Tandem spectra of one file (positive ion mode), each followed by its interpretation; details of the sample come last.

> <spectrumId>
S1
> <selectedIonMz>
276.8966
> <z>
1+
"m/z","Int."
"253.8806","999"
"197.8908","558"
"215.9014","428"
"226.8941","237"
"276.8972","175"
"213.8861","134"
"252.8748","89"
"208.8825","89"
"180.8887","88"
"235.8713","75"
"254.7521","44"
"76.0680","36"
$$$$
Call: Likely inorganic or metal-containing ion. (p = 0.80). RT 0.0 min.

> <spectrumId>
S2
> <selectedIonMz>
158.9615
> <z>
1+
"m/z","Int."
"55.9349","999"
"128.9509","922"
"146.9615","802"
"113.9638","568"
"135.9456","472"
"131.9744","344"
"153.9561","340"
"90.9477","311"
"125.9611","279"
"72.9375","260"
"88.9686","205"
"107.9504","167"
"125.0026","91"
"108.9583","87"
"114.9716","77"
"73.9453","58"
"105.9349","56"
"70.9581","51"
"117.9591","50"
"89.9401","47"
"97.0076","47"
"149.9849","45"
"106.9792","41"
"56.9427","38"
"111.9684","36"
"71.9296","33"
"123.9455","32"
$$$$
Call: Likely inorganic or metal-containing ion. (p = 0.80). RT 0.0 min.

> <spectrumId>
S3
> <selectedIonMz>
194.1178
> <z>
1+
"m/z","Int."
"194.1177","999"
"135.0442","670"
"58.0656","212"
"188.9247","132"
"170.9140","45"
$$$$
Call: [M]+ of C11H16NO2; a weak lead is (4-carboxyphenyl)methyl-trimethylazanium, C[N+](C)(C)Cc1ccc(C(=O)O)cc1 or something close to it. (p = 0.51). RT 0.0 min.
Ranked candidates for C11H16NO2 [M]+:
0.39 (4-carboxyphenyl)methyl-trimethylazanium, C[N+](C)(C)Cc1ccc(C(=O)O)cc1
0.03 (3-carboxyphenyl)methyl-trimethylazanium, C[N+](C)(C)Cc1cccc(C(=O)O)c1
0.58 something else
Peaks:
194.1177: precursor
135.0442: C8H7O2+ (loss of C3H9N)
58.0656: C3H8N+

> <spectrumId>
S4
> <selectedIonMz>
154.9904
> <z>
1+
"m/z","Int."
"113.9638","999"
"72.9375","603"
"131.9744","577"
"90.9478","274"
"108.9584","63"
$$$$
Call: Likely inorganic or metal-containing ion. (p = 0.80). RT 0.1 min.

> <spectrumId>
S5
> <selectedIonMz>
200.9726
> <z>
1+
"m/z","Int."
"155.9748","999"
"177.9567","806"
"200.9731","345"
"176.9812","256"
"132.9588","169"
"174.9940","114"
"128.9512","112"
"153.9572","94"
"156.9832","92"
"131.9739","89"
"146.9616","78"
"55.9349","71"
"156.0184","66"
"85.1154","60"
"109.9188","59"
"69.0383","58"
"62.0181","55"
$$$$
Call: Likely inorganic or metal-containing ion. (p = 0.80). RT 0.1 min.

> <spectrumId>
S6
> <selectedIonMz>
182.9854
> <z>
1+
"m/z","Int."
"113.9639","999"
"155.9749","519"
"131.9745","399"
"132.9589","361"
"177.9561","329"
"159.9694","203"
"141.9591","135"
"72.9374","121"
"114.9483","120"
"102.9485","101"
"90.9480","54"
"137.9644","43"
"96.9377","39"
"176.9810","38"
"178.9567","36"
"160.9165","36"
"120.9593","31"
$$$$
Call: Likely inorganic or metal-containing ion. (p = 0.80). RT 0.1 min.

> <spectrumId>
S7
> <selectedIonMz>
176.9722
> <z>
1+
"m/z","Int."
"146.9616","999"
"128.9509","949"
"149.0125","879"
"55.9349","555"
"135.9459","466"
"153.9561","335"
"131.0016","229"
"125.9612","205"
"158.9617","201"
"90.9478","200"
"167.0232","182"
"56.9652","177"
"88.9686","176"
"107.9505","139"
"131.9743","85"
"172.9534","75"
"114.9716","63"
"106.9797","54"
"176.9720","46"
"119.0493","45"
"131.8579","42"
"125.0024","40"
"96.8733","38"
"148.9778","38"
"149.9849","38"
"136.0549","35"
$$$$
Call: Likely inorganic or metal-containing ion. (p = 0.80). RT 0.1 min.

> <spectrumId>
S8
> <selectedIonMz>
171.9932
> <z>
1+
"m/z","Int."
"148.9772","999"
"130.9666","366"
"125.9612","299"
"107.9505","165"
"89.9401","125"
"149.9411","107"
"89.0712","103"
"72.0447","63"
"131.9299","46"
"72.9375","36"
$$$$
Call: Likely inorganic or metal-containing ion. (p = 0.80). RT 0.1 min.

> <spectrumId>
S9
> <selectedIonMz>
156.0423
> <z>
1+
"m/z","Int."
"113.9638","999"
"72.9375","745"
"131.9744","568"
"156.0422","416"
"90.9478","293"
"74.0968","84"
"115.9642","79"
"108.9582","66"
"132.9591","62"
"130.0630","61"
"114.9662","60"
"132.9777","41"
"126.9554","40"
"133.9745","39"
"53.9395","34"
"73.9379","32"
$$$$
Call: Likely inorganic or metal-containing ion. This scan alone may not settle the call. (p = 0.78). RT 0.1 min.

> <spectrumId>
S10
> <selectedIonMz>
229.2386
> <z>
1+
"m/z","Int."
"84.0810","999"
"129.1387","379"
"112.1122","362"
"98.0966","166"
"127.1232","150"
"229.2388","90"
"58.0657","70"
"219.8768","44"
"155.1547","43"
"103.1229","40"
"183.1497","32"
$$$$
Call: Ion C12H29N4+, likely [M+H]+ of C12H28N4; structure open. Class: Organonitrogen compounds. (p = 0.71). RT 0.2 min.
Ranked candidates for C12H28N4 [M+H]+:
0.48 CC=NCCCNCCCCNCCCN
0.52 something else
Peaks:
229.2388: precursor
155.1547: C9H19N2+ (loss of C3H10N2)
129.1387: C7H17N2+
127.1232: C7H15N2+
112.1122: C7H14N+
98.0966: C6H12N+
84.0810: C5H10N+
58.0657: C3H8N+

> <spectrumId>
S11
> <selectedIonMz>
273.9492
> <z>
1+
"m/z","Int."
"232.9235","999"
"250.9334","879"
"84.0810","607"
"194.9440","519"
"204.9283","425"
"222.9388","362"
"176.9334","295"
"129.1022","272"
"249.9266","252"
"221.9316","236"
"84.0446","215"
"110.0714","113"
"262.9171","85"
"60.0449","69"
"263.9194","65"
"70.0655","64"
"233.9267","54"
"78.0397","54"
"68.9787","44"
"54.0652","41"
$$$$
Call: Small ions: 70.0655 C4H8N+, 60.0449 C2H6NO+. RT 0.2 min.

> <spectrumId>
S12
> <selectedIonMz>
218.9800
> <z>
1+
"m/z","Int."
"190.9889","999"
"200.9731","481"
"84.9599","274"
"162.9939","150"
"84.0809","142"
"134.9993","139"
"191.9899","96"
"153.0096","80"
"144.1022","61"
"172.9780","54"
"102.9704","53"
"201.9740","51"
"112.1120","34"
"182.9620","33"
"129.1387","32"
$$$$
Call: Not annotated. RT 0.2 min.

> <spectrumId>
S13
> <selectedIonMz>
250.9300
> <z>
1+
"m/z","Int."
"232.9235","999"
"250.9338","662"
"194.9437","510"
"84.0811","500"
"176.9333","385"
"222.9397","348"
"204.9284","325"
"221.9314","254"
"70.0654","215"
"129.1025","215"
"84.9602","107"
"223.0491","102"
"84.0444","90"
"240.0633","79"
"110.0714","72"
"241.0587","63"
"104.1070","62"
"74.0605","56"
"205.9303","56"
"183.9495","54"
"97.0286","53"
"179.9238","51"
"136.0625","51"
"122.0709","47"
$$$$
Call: Likely inorganic or metal-containing ion. (p = 0.80). RT 0.2 min.

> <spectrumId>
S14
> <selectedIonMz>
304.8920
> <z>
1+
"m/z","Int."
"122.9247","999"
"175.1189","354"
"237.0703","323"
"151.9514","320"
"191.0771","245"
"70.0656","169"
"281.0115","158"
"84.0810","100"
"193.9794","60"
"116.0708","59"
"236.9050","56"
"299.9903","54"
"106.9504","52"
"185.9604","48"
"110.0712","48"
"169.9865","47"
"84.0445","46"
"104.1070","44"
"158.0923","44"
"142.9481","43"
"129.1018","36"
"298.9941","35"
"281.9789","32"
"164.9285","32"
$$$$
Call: Likely inorganic or metal-containing ion. This scan alone may not settle the call. (p = 0.78). RT 0.2 min.

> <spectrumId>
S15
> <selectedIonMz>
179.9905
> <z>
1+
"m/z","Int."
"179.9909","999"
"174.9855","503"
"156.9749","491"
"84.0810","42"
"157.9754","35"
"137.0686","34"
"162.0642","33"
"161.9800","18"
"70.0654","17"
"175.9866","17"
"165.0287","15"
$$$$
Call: Likely inorganic or metal-containing ion. (p = 0.80). RT 0.2 min.

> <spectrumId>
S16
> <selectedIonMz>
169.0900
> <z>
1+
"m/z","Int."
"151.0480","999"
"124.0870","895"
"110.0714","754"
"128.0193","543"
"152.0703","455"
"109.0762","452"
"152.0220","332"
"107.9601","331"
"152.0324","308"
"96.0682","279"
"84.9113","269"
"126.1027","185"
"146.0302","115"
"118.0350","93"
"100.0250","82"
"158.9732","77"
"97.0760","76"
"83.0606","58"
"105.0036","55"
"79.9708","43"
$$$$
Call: No confident match or formula. RT 0.2 min.

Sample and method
Organism: Mus musculus
Instrument: Q Exactive
Preparation in this study: Tissue extracted with methanol-water (1:1), sulfadimethoxine internal standard; reverse phase C18 LC-MS/MS on Q Exactive, positive electrospray.
Study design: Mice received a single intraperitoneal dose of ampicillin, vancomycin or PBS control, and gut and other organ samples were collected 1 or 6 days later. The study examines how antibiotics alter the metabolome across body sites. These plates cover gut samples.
Material: ileum
Extract: methanol-water (1:1)
Method: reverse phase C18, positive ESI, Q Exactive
Dataset: ABX 3D Mouse Plates 1-16
